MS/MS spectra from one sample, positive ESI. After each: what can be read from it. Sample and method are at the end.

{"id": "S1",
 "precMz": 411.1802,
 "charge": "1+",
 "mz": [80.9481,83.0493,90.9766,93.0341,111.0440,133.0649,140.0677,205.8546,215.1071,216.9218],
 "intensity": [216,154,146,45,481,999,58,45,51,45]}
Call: Ion formula probably C24H27O6+. Another ion of the same compound would help confirm this. Estimated probability 0.83. Observed at 3.8 min.
Annotated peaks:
  215.1071 C14H15O2+
  133.0649 C9H9O+
  111.0440 C6H7O2+
  93.0341 C6H5O+
  83.0493 C5H7O+

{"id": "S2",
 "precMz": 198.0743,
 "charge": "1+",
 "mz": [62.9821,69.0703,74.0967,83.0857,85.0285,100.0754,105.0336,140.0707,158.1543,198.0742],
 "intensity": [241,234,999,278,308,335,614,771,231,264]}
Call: Small ions: 85.0285 C4H5O2+, 83.0857 C6H11+, 74.0967 C4H12N+, 69.0703 C5H9+. Observed at 3.8 min.

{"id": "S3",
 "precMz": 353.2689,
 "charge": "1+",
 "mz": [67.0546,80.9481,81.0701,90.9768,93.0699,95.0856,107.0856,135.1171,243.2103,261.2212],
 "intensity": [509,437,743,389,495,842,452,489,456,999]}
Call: A weak lead: MG 18:3, C21H36O4, [M+H]+. Estimated probability 0.56. Observed at 3.8 min.
Annotated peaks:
  261.2212 C18H29O+ loss of C3H8O3
  243.2103 C18H27+
  135.1171 C10H15+
  107.0856 C8H11+
  95.0856 C7H11+
  93.0699 C7H9+
  81.0701 C6H9+
  67.0546 C5H7+

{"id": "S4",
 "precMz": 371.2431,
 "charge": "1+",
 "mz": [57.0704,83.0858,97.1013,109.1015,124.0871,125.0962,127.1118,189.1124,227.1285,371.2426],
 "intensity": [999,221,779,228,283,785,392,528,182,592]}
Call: Ion formula probably C20H35O6+. Estimated probability 0.88. Observed at 3.8 min.
Annotated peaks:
  371.2426 C20H35O6+ (precursor)
  227.1285 C12H19O4+
  189.1124 C9H17O4+
  127.1118 C8H15O+
  125.0962 C8H13O+
  109.1015 C8H13+
  97.1013 C7H13+
  83.0858 C6H11+
  57.0704 C4H9+

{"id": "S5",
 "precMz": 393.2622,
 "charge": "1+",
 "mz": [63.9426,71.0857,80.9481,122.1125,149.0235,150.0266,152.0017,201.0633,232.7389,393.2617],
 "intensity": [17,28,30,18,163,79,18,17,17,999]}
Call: Ion formula probably C21H38NaO5+. This scan alone may not settle the call. Observed at 3.8 min.

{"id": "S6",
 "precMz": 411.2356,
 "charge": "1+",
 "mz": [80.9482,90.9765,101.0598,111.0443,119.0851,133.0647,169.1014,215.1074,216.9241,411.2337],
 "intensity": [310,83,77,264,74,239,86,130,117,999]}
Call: C20H36NaO7+; most likely C20H36O7 as [M+Na]+. No structure assigned. This scan alone may not settle the call. Estimated probability 0.75. Observed at 3.8 min.
Annotated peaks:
  411.2337 C20H36NaO7+ (precursor)
  215.1074 C14H15O2+
  169.1014 C13H13+
  133.0647 C9H9O+
  119.0851 C9H11+
  111.0443 C6H7O2+
  101.0598 C5H9O2+

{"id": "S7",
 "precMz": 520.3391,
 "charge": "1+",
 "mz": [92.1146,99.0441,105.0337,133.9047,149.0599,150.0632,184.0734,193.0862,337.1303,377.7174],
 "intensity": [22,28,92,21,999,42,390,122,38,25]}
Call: C26H51NO7P+; most likely C26H50NO7P as [M+H]+. No structure assigned. Likely class: Glycerophospholipids. Estimated probability 0.88. Observed at 3.9 min.
Annotated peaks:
  193.0862 C11H13O3+
  184.0734 C5H15NO4P+
  149.0599 C9H9O2+
  105.0337 C7H5O+

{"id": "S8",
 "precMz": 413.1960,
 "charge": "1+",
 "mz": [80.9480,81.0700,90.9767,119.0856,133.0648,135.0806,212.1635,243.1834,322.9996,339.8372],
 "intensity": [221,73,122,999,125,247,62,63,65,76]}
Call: Small ions: 119.0856 C9H11+, 81.0700 C6H9+. Observed at 3.9 min.

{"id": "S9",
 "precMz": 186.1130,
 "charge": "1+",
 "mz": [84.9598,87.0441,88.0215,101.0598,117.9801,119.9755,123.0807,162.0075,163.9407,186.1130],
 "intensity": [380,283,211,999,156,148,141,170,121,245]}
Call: C9H16NO3+; most likely C9H15NO3 as [M+H]+. No structure assigned. Estimated probability 0.75. Observed at 3.9 min.
Annotated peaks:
  186.1130 C9H16NO3+ (precursor)
  123.0807 C8H11O+ loss of CH5NO2
  101.0598 C5H9O2+ loss of C4H7NO
  87.0441 C4H7O2+ loss of C5H9NO

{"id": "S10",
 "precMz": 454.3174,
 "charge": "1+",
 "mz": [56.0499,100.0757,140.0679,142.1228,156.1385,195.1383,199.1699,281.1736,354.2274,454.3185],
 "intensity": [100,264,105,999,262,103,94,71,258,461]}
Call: C25H44NO6+; most likely C25H43NO6 as [M+H]+. No structure assigned. Estimated probability 0.75. Observed at 3.9 min.
Annotated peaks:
  454.3185 C25H44NO6+ (precursor)
  354.2274 C19H32NO5+
  281.1736 C16H25O4+
  199.1699 C12H23O2+
  195.1383 C12H19O2+
  156.1385 C9H18NO+
  142.1228 C8H16NO+
  100.0757 C5H10NO+
  56.0499 C3H6N+

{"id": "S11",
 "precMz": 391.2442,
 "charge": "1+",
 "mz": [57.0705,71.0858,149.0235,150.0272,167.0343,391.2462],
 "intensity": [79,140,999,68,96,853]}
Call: C21H36NaO5+; most likely C21H36O5 as [M+Na]+. No structure assigned. This scan alone may not settle the call. Estimated probability 0.86. Observed at 3.9 min.
Annotated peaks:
  391.2462 C21H36NaO5+ (precursor)
  167.0343 C8H7O4+
  149.0235 C8H5O3+
  71.0858 C5H11+
  57.0705 C4H9+

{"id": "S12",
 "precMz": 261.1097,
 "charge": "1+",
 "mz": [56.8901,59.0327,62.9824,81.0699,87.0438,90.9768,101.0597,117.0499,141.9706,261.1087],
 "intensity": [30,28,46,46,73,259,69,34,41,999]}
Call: Ion formula probably C13H18NaO4+. This scan alone may not settle the call. Observed at 3.9 min.

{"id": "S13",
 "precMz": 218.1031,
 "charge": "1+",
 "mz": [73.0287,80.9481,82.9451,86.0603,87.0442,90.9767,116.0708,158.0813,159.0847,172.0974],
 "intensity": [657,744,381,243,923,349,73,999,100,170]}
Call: C9H16NO5+; most likely C9H15NO5 as [M+H]+. No structure assigned. Estimated probability 0.82. Observed at 4.0 min.
Annotated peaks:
  172.0974 C8H14NO3+ loss of CH2O2
  158.0813 C7H12NO3+ loss of C2H4O2
  116.0708 C5H10NO2+
  87.0442 C4H7O2+
  86.0603 C4H8NO+
  73.0287 C3H5O2+

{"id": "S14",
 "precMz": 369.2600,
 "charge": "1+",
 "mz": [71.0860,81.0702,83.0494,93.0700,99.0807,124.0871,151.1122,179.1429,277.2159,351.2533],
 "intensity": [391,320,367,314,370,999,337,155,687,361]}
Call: Ion formula probably C19H38NaO5+. Another ion of the same compound would help confirm this. Estimated probability 0.56. Observed at 4.0 min.
Annotated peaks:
  277.2159 C18H29O2+ loss of CH9NaO3
  179.1429 C12H19O+
  151.1122 C10H15O+
  99.0807 C6H11O+
  93.0700 C7H9+
  83.0494 C5H7O+
  81.0702 C6H9+
  71.0860 C5H11+

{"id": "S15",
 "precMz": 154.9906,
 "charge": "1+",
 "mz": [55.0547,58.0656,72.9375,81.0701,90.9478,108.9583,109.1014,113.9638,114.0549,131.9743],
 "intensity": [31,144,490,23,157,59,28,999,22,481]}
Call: Likely inorganic or metal-containing ion. Estimated probability 0.80. Observed at 4.0 min.

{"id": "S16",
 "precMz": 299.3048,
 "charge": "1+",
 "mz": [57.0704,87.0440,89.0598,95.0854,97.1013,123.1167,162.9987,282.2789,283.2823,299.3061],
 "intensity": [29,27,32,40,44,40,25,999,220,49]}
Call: [M+H]+ of C18H38N2O; a weak lead is N-(2-aminoethyl)hexadecanamide, CCCCCCCCCCCCCCCC(=O)NCCN or something close to it. Estimated probability 0.58. Observed at 4.0 min.
Candidates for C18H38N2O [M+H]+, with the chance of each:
  0.58 N-(2-aminoethyl)hexadecanamide, CCCCCCCCCCCCCCCC(=O)NCCN
  0.42 not listed
Annotated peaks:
  299.3061 C18H39N2O+ (precursor)
  282.2789 C18H36NO+ loss of NH3
  97.1013 C7H13+

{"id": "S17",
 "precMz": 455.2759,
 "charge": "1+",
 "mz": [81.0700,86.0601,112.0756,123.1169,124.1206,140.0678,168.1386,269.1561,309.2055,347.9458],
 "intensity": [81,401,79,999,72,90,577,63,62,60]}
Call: Small ions: 123.1169 C9H15+, 86.0601 C4H8NO+, 81.0700 C6H9+. Candidate ion formulas, none certain: C23H39N2O7+ (67% of fragment height). Observed at 4.0 min.

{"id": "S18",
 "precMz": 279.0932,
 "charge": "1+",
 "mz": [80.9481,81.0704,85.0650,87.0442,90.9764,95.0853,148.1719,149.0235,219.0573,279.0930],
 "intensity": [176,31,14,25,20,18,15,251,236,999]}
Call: The ion is C18H16OP+. Observed at 4.0 min.

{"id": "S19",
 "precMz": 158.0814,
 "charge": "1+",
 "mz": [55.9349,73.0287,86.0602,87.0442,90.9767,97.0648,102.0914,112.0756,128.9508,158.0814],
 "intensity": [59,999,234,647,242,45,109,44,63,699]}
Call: Ion formula probably C7H12NO3+. Estimated probability 0.81. Observed at 4.0 min.
Annotated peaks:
  158.0814 C7H12NO3+ (precursor)
  112.0756 C6H10NO+ loss of CH2O2
  102.0914 C5H12NO+ loss of C2O2
  97.0648 C6H9O+ loss of CH3NO2
  87.0442 C4H7O2+ loss of C3H5NO
  86.0602 C4H8NO+ loss of C3H4O2
  73.0287 C3H5O2+ loss of C4H7NO

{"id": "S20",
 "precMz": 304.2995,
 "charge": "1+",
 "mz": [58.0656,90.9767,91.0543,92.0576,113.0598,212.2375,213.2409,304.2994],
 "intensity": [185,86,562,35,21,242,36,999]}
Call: [M]+ of C21H38N; a weak lead is Benzododecinium, CCCCCCCCCCCC[N+](C)(C)Cc1ccccc1 or something close to it. Likely class: Benzene and substituted derivatives. Estimated probability 0.54. Observed at 4.0 min.
Candidates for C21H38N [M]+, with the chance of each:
  0.54 Benzododecinium, CCCCCCCCCCCC[N+](C)(C)Cc1ccccc1
  0.46 not listed
Annotated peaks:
  304.2994 C21H38N+ (precursor)
  212.2375 C14H30N+ loss of C7H8
  91.0543 C7H7+
  58.0656 C3H8N+

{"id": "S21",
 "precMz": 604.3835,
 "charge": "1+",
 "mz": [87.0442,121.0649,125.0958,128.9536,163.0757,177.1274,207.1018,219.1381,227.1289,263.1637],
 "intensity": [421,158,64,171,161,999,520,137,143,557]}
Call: Likely Cc1cc(CCC(=O)OCCOCCOCCOC(=O)CCc2cc(C)c(O)c(C(C)(C)C)c2)cc(C(C)(C)C)c1O (C34H50O8, [M+NH4]+). Likely class: Benzene and substituted derivatives. Estimated probability 0.84. Observed at 4.0 min.
Candidates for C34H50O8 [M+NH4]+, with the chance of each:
  0.84 Cc1cc(CCC(=O)OCCOCCOCCOC(=O)CCc2cc(C)c(O)c(C(C)(C)C)c2)cc(C(C)(C)C)c1O
  0.16 not listed
Annotated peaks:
  263.1637 C16H23O3+
  227.1289 C12H19O4+
  219.1381 C14H19O2+
  207.1018 C12H15O3+
  177.1274 C12H17O+
  163.0757 C10H11O2+
  125.0958 C8H13O+
  121.0649 C8H9O+
  87.0442 C4H7O2+

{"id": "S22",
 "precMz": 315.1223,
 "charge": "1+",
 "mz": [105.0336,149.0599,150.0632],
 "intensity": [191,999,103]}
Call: Likely Diethylene glycol dibenzoate, O=C(OCCOCCOC(=O)c1ccccc1)c1ccccc1 (C18H18O5, [M+H]+). Estimated probability 0.84. Observed at 4.1 min.
Candidates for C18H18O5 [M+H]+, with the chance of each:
  0.84 Diethylene glycol dibenzoate, O=C(OCCOCCOC(=O)c1ccccc1)c1ccccc1
  0.16 not listed
Annotated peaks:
  149.0599 C9H9O2+
  105.0336 C7H5O+ benzoyl

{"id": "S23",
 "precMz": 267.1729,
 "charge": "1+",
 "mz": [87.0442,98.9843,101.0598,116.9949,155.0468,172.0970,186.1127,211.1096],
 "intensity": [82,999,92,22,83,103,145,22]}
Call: Tentatively Tributyl phosphate, CCCCOP(=O)(OCCCC)OCCCC (C12H27O4P, [M+H]+). Likely class: Organic phosphoric acids and derivatives. Estimated probability 0.65. Observed at 4.1 min.
Candidates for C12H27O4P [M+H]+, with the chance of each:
  0.65 Tributyl phosphate, CCCCOP(=O)(OCCCC)OCCCC
  0.04 Triisobutyl phosphate, CC(C)COP(=O)(OCC(C)C)OCC(C)C
  0.31 not listed
Annotated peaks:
  155.0468 C4H12O4P+
  98.9843 H4O4P+

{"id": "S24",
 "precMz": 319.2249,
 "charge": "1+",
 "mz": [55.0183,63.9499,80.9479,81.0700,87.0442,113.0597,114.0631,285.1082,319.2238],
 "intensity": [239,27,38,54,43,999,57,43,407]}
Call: Ion formula probably C20H31O3+. This scan alone may not settle the call. Estimated probability 0.62. Observed at 4.1 min.
Annotated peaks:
  319.2238 C20H31O3+ (precursor)
  113.0597 C6H9O2+
  87.0442 C4H7O2+
  81.0700 C6H9+
  55.0183 C3H3O+

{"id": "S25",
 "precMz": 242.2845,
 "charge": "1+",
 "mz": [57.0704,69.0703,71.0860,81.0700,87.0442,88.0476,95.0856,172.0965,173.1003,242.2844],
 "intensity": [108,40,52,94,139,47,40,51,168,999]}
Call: The ion is C16H36N+. Observed at 4.1 min.

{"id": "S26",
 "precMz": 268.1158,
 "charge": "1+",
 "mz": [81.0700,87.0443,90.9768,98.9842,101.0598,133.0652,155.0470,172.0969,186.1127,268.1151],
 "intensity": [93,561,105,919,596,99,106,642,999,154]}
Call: Small ions: 87.0443 C4H7O2+, 81.0700 C6H9+. Observed at 4.1 min.

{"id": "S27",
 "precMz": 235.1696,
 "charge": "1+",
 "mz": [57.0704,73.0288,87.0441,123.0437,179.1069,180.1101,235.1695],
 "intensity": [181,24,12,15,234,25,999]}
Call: Likely 3,5-Ditert-butyl-4-hydroxybenzaldehyde, CC(C)(C)c1cc(C=O)cc(C(C)(C)C)c1O (C15H22O2, [M+H]+). Estimated probability 0.88. Observed at 4.1 min.
Candidates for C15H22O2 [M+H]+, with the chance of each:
  0.88 3,5-Ditert-butyl-4-hydroxybenzaldehyde, CC(C)(C)c1cc(C=O)cc(C(C)(C)C)c1O
  0.06 3,5-Di-tert-butylsalicylaldehyde, CC(C)(C)c1cc(C=O)c(O)c(C(C)(C)C)c1
  0.06 not listed
Annotated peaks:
  235.1695 C15H23O2+ (precursor)
  179.1069 C11H15O2+ loss of C4H8
  123.0437 C7H7O2+
  87.0441 C4H7O2+
  73.0288 C3H5O2+
  57.0704 C4H9+

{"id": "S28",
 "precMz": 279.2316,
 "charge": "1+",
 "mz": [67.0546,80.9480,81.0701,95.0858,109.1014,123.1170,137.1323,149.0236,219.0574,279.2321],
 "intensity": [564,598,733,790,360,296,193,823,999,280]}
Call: The ion is C18H31O2+. Likely class: Fatty Acyls. Estimated probability 1.00. Observed at 4.1 min.
Annotated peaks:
  279.2321 C18H31O2+ (precursor)
  137.1323 C10H17+
  123.1170 C9H15+
  109.1014 C8H13+
  95.0858 C7H11+
  81.0701 C6H9+
  67.0546 C5H7+

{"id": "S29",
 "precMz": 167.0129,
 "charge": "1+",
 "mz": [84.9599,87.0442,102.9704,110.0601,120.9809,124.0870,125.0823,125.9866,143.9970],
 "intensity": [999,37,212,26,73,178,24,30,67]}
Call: Reads as calcium adduct ion (CaC5H7N2O2+). Estimated probability 0.86. Observed at 4.1 min.

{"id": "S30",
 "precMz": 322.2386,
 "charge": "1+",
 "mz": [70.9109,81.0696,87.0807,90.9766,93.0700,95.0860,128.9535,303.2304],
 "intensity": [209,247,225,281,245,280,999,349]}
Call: Ion formula probably C19H32NO3+. Observed at 4.2 min.

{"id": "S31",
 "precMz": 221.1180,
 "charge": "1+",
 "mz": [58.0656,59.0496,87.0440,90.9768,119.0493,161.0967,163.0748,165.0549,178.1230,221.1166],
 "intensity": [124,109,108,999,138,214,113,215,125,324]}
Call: C13H17O3+; most likely C13H16O3 as [M+H]+. No structure assigned. Observed at 4.2 min.

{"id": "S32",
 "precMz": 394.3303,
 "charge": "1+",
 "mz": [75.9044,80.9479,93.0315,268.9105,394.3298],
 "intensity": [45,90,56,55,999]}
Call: The ion is C22H45NNaO3+. Another ion of the same compound would help confirm this. Observed at 4.2 min.

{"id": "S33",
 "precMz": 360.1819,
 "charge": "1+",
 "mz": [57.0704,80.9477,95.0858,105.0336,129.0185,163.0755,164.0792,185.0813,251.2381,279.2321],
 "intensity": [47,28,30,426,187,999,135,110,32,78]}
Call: Tentatively Di(propylene glycol) dibenzoate, CC(COCC(C)OC(=O)c1ccccc1)OC(=O)c1ccccc1 (C20H22O5, [M+NH4]+). Likely class: Benzene and substituted derivatives. Estimated probability 0.61. Observed at 4.2 min.
Candidates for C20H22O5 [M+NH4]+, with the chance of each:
  0.61 Di(propylene glycol) dibenzoate, CC(COCC(C)OC(=O)c1ccccc1)OC(=O)c1ccccc1
  0.14 2-(2-benzoyloxypropoxy)propyl benzoate, CC(COC(=O)c1ccccc1)OCC(C)OC(=O)c1ccccc1
  0.06 2-(1-benzoyloxypropan-2-yloxy)propyl benzoate, CC(COC(=O)c1ccccc1)OC(C)COC(=O)c1ccccc1
  0.04 3-(3-benzoyloxypropoxy)propyl benzoate, O=C(OCCCOCCCOC(=O)c1ccccc1)c1ccccc1
  0.15 not listed
Annotated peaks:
  185.0813 C9H13O4+
  163.0755 C10H11O2+
  129.0185 C5H5O4+
  105.0336 C7H5O+
  57.0704 C4H9+

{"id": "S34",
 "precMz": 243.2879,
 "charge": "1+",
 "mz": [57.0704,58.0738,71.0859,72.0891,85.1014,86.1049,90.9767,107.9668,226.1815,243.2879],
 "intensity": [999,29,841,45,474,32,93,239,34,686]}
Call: The ion is C16H36N+. What was isolated is the M+1 isotope of that ion. Estimated probability 0.93. Observed at 4.2 min.

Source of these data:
MS platform: Q Exactive
Method: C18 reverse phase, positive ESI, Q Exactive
Run type: blank
Repository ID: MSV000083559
